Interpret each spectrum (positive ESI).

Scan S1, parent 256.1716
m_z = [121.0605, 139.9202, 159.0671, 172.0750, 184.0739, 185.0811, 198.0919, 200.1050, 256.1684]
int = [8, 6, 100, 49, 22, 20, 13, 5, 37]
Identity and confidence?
Reads as calcium adduct ion (CaC13H28O2+). A better scan would help confirm this. Observed at 5.6 min.

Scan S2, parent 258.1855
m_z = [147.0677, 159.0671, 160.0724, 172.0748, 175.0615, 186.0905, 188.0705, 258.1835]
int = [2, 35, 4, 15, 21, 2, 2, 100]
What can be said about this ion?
[M+H]+ of C17H23NO; best candidate, uncertain: 2-n-octyl-4-hydroxyquinoline, CCCCCCCCc1cc(=O)c2ccccc2[nH]1. Class: Quinolines and derivatives. Observed at 5.7 min.
Annotated peaks: m/z 159.0671 C10H9NO+• | m/z 172.0748 C11H10NO+ loss of C6H14 | m/z 186.0905 C12H12NO+ loss of C5H12 | m/z 258.1835 precursor
Structure candidates for C17H23NO [M+H]+, most likely first: 2-n-octyl-4-hydroxyquinoline, CCCCCCCCc1cc(=O)c2ccccc2[nH]1 (62%) | 2-(6-methylheptyl)-1H-quinolin-4-one, CC(C)CCCCCc1cc(=O)c2ccccc2[nH]1 (5%) | 2-(4-methylheptyl)-1H-quinolin-4-one, CCCC(C)CCCc1cc(=O)c2ccccc2[nH]1 (4%) | other (29%)

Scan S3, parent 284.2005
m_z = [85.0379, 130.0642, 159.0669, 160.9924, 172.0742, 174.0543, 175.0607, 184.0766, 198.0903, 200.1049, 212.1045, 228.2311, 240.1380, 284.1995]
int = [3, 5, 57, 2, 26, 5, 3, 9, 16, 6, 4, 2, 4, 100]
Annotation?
Ion C19H26NO+, likely [M+H]+ of C19H25NO; structure open. Class: Quinolines and derivatives. A better scan would help confirm this. Observed at 6.1 min.
Annotated peaks: m/z 130.0642 C9H8N+ | m/z 159.0669 C10H9NO+• | m/z 198.0903 C13H12NO+ loss of C6H14 | m/z 240.1380 C16H18NO+ loss of C3H8 | m/z 284.1995 precursor
Structure candidates for C19H25NO [M+H]+, most likely first: CCCCCCCCC=Cc1cc(=O)c2ccccc2[nH]1 (in silico) (12%) | 3-methyl-2-[(E)-non-1-enyl]-1H-quinolin-4-one, CCCCCCCC=Cc1[nH]c2ccccc2c(=O)c1C (5%) | other (83%)

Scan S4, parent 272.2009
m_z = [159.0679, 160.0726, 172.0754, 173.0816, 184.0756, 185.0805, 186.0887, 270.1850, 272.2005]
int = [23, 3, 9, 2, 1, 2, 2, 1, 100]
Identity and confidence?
[M+H]+ of C18H25NO; best candidate, uncertain: 2-Nonylquinolin-4(1h)-One, CCCCCCCCCc1cc(=O)c2ccccc2[nH]1. Class: Quinolines and derivatives. Observed at 6.1 min.
Annotated peaks: m/z 159.0679 C10H9NO+• | m/z 172.0754 C11H10NO+ | m/z 272.2005 precursor
Structure candidates for C18H25NO [M+H]+, most likely first: 2-Nonylquinolin-4(1h)-One, CCCCCCCCCc1cc(=O)c2ccccc2[nH]1 (65%) | 3-methyl-2-octyl-1H-quinolin-4-one, CCCCCCCCc1[nH]c2ccccc2c(=O)c1C (4%) | other (31%)

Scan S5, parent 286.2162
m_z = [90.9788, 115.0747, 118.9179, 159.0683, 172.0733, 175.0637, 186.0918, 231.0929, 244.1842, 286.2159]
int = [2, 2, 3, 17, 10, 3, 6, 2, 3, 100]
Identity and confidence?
Ion C19H28NO+, likely [M+H]+ of C19H27NO; structure open. Observed at 6.4 min.

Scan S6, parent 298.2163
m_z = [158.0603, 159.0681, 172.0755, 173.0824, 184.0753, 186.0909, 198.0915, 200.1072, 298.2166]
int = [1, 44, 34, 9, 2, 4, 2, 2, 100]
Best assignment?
Tentatively CCCCCCCCC=CCc1cc(=O)c2ccccc2[nH]1 or a related isomer (C20H27NO, [M+H]+). Class: Quinolines and derivatives. Observed at 6.5 min.
Annotated peaks: m/z 159.0681 C10H9NO+• | m/z 172.0755 C11H10NO+ | m/z 173.0824 C11H11NO+• | m/z 184.0753 C12H10NO+ | m/z 186.0909 C12H12NO+ | m/z 198.0915 C13H12NO+ | m/z 298.2166 precursor
Structure candidates for C20H27NO [M+H]+, most likely first: CCCCCCCCC=CCc1cc(=O)c2ccccc2[nH]1 (53%) | 2-[(E)-dec-1-enyl]-1-methylquinolin-4-one, CCCCCCCCC=Cc1cc(=O)c2ccccc2n1C (6%) | 2-octyl-1-prop-1-enylquinolin-4-one, CC=Cn1c(CCCCCCCC)cc(=O)c2ccccc21 (4%) | other (37%)

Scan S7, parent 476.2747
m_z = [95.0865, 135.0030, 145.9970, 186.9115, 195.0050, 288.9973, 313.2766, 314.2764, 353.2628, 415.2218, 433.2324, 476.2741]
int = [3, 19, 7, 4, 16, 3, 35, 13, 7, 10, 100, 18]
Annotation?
Probably PE O-16:0, C21H44NO7P, as [M+Na]+. This ion alone may not settle the call. Observed at 6.6 min.
Annotated peaks: m/z 145.9970 C2H6NNaO3P+ | m/z 415.2218 C19H37NaO6P+ loss of C2H7NO | m/z 433.2324 C19H39NaO7P+ loss of C2H5N | m/z 476.2741 precursor

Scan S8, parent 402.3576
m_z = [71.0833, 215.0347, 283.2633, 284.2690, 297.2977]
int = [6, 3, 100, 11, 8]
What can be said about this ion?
Tentatively 2-hexadecanoyloxyethyl-bis(2-hydroxyethyl)-methylazanium, CCCCCCCCCCCCCCCC(=O)OCC[N+](C)(CCO)CCO or a related isomer (C23H48NO4, [M]+). Observed at 6.6 min.
Annotated peaks: m/z 283.2633 C18H35O2+
Structure candidates, most likely first: 2-hexadecanoyloxyethyl-bis(2-hydroxyethyl)-methylazanium, CCCCCCCCCCCCCCCC(=O)OCC[N+](C)(CCO)CCO as [M]+ (69%) | 2-[2-[2-(methylamino)ethoxy]ethoxy]ethyl hexadecanoate, CCCCCCCCCCCCCCCC(=O)OCCOCCOCCNC as [M+H]+ (3%) | other (28%)

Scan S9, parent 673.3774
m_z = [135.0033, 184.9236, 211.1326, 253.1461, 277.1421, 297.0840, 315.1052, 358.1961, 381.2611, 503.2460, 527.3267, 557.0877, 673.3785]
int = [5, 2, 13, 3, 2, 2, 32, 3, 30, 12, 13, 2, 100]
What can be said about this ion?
Tentatively Rha-Rha-C10-C10, CCCCCCCC(CC(=O)O)OC(=O)CC(CCCCCCC)OC1OC(C)C(O)C(O)C1OC1OC(C)C(O)C(O)C1O or a related isomer (C32H58O13, [M+Na]+). Class: Fatty Acyls. Observed at 6.8 min.
Annotated peaks: m/z 211.1326 C12H19O3+ | m/z 277.1421 C16H21O4+ | m/z 315.1052 C12H20NaO8+ | m/z 381.2611 C20H38NaO5+ | m/z 673.3785 precursor
Structure candidates for C32H58O13 [M+Na]+, most likely first: Rha-Rha-C10-C10, CCCCCCCC(CC(=O)O)OC(=O)CC(CCCCCCC)OC1OC(C)C(O)C(O)C1OC1OC(C)C(O)C(O)C1O (63%) | CCCCCCCC(CC(=O)O)OC(=O)CC(CCCCCCC)OC1OC(C)C(O)C(OC2OC(C)C(O)C(O)C2O)C1O (6%) | CCCCCCCC(CC(=O)O)OC(=O)CC(CCCCCCC)OC1(OC2OC(C)C(O)C(O)C2O)COC(C)C(O)C1O (5%) | CCCCCC(C)C(CC(=O)O)OC(=O)CC(OC1OC(C)C(O)C(O)C1OC1OC(C)C(O)C(O)C1O)C(C)CCCCC (4%) | other (22%)

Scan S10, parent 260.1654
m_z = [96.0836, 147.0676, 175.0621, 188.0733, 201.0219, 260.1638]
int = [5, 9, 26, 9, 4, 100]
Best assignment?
[M+H]+ of C16H21NO2, probably 2-heptyl-3-hydroxy-4(1H)-Quinolone, CCCCCCCc1nc2ccccc2c(O)c1O. Class: Quinolines and derivatives. Observed at 6.8 min.
Annotated peaks: m/z 147.0676 C9H9NO+• | m/z 175.0621 C10H9NO2+• | m/z 260.1638 precursor
Structure candidates for C16H21NO2 [M+H]+, most likely first: 2-heptyl-3-hydroxy-4(1H)-Quinolone, CCCCCCCc1nc2ccccc2c(O)c1O (77%) | other (23%)

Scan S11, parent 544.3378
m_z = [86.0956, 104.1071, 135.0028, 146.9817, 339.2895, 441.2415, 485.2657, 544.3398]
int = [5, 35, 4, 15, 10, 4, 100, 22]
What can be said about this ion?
Ion formula C26H52NNaO7P+; adduct and structure open. Observed at 6.9 min.

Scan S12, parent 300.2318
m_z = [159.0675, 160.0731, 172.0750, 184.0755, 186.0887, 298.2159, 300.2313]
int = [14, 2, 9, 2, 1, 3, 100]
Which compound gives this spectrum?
Tentatively 2-Undecyl-4(1H)-quinolinone, CCCCCCCCCCCc1cc(=O)c2ccccc2[nH]1 or a related isomer (C20H29NO, [M+H]+). Class: Quinolines and derivatives. Observed at 7.0 min.
Annotated peaks: m/z 159.0675 C10H9NO+• | m/z 172.0750 C11H10NO+ | m/z 300.2313 precursor
Structure candidates for C20H29NO [M+H]+, most likely first: 2-Undecyl-4(1H)-quinolinone, CCCCCCCCCCCc1cc(=O)c2ccccc2[nH]1 (68%) | other (32%)

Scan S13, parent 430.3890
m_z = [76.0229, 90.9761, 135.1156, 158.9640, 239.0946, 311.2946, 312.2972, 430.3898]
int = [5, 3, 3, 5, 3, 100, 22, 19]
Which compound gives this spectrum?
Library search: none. Candidate ion formulas, none certain: C25H52NO4+ (score 0.41, explains 34%). Observed at 7.2 min.

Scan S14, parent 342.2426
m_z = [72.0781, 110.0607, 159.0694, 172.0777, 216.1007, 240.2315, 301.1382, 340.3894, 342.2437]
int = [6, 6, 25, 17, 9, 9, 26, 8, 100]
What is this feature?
Best ion formula, uncertain: C22H32NO2+. Observed at 7.2 min.

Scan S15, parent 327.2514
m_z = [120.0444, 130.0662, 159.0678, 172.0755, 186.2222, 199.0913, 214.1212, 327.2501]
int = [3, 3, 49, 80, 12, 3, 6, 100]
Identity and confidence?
Ion C22H32NO+, likely [M+H]+ of C22H31NO; structure open. Class: Quinolines and derivatives. What was isolated is the M+1 isotope of that ion. Observed at 7.2 min.

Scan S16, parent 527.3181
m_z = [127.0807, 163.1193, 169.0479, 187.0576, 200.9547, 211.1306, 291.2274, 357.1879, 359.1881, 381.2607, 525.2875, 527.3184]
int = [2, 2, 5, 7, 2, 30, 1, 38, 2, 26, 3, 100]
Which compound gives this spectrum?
[M+Na]+ of C26H48O9; probably Rha-C10-C10, CCCCCCCC(CC(=O)O)OC(=O)CC(CCCCCCC)OC1OC(C)C(O)C(O)C1O or a near isomer. Class: Fatty Acyls. Observed at 7.3 min.
Annotated peaks: m/z 187.0576 C6H12NaO5+ | m/z 211.1306 C10H20NaO3+ | m/z 357.1879 C16H30NaO7+ | m/z 381.2607 C20H38NaO5+ | m/z 527.3184 precursor
Structure candidates for C26H48O9 [M+Na]+, most likely first: Rha-C10-C10, CCCCCCCC(CC(=O)O)OC(=O)CC(CCCCCCC)OC1OC(C)C(O)C(O)C1O (79%) | other (21%)

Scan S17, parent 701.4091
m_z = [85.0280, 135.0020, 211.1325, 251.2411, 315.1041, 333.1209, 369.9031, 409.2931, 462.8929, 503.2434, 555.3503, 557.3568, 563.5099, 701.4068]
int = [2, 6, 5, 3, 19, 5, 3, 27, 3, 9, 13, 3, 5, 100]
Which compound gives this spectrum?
Ion C34H62NaO13+, likely [M+Na]+ of C34H62O13; structure open. Class: Fatty Acyls. Observed at 7.4 min.
Annotated peaks: m/z 85.0280 C4H5O2+ | m/z 211.1325 C12H19O3+ | m/z 315.1041 C12H20NaO8+ | m/z 503.2434 C22H40NaO11+ | m/z 555.3503 C28H52NaO9+ | m/z 701.4068 precursor
Structure candidates for C34H62O13 [M+Na]+, most likely first: CCCCCCCCCC(CC(=O)O)OC(=O)CC(CCCCCCC)OC1OC(C)C(O)C(O)C1OC1OC(C)C(O)C(O)C1O (30%) | other (70%)

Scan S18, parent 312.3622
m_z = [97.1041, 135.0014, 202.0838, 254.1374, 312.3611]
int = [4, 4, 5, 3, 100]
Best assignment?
Best ion formula, uncertain: C21H46N+. A better scan would help confirm this. Observed at 7.5 min.

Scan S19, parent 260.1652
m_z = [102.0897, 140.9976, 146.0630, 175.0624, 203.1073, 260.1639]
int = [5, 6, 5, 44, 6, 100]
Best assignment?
[M+H]+ of C16H21NO2; best candidate, uncertain: 2-heptyl-3-hydroxy-4(1H)-Quinolone, CCCCCCCc1nc2ccccc2c(O)c1O. Class: Quinolines and derivatives. Observed at 7.8 min.
Annotated peaks: m/z 175.0624 C10H9NO2+• | m/z 260.1639 precursor
Structure candidates for C16H21NO2 [M+H]+, most likely first: 2-heptyl-3-hydroxy-4(1H)-Quinolone, CCCCCCCc1nc2ccccc2c(O)c1O (65%) | other (35%)

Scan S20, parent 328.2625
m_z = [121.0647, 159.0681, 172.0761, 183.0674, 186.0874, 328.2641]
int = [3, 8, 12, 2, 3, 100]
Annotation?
Best ion formula, uncertain: C22H34NO+. Observed at 7.9 min.
Annotated peaks: m/z 121.0647 C8H9O+ | m/z 159.0681 C10H9NO+• | m/z 172.0761 C11H10NO+ | m/z 328.2641 precursor
Structure candidates for C22H33NO [M+H]+, most likely first: 2-dodecyl-1-methylquinolin-4-one, CCCCCCCCCCCCc1cc(=O)c2ccccc2n1C (33%) | 2-Tridecyl-1H-quinolin-4-one, CCCCCCCCCCCCCc1cc(=O)c2ccccc2[nH]1 (6%) | other (61%)

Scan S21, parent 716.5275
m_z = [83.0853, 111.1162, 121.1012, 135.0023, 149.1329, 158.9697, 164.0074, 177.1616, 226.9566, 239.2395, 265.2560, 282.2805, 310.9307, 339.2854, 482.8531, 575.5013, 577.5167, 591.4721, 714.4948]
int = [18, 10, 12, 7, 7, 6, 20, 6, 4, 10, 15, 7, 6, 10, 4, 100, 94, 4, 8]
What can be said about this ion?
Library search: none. No confident formula. Small ions: 121.1012 C9H13+, 111.1162 C8H15+, 83.0853 C6H11+. Observed at 7.9 min.

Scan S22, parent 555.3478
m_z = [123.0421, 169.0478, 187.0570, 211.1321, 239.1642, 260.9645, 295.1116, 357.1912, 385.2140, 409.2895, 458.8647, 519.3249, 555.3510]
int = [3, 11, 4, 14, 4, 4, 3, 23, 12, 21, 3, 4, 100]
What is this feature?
Tentatively CCCCCCCCCC(CC(=O)O)OC(=O)CC(CCCCCCC)OC1OC(C)C(O)C(O)C1O or a related isomer (C28H52O9, [M+Na]+). Class: Fatty Acyls. Observed at 8.0 min.
Annotated peaks: m/z 123.0421 C5H8NaO2+ | m/z 169.0478 C6H10NaO4+ | m/z 187.0570 C6H12NaO5+ | m/z 211.1321 C12H19O3+ | m/z 239.1642 C14H23O3+ | m/z 357.1912 C18H29O7+ | m/z 555.3510 precursor
Structure candidates for C28H52O9 [M+Na]+, most likely first: CCCCCCCCCC(CC(=O)O)OC(=O)CC(CCCCCCC)OC1OC(C)C(O)C(O)C1O (40%) | CCCCCCCCCC(CC(=O)OC(CCCCCCC)CC(=O)O)OC1OC(C)C(O)C(O)C1O (15%) | other (45%)

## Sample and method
Species: Pseudomonas aeruginosa
Mass spectrometer: impact HD
Preparation in this study: Cultures in SCFM2 at 37 C for 48 h, extracted with ethyl acetate/methanol, dried, resuspended in methanol. Kinetex C18 UPLC, water-acetonitrile gradient with formic acid, Bruker Maxis II qTOF, positive ion data-dependent MS/MS.
Study design: Seven Pseudomonas aeruginosa strains (two lab strains and five cystic fibrosis clinical isolates) were grown in an artificial sputum medium (dialyzed mucin SCFM2) for 48 h. Extracts were profiled by LC-MS/MS to compare secondary metabolite production between strains.
Time: 48 h
Medium: dialyzed mucin SCFM2 artificial sputum medium
Material: culture in artificial sputum medium
Strain: SH2D (clinical isolate)
Study: Pseudomonas aeruginosa Strains in dBSM SCFM2
Repository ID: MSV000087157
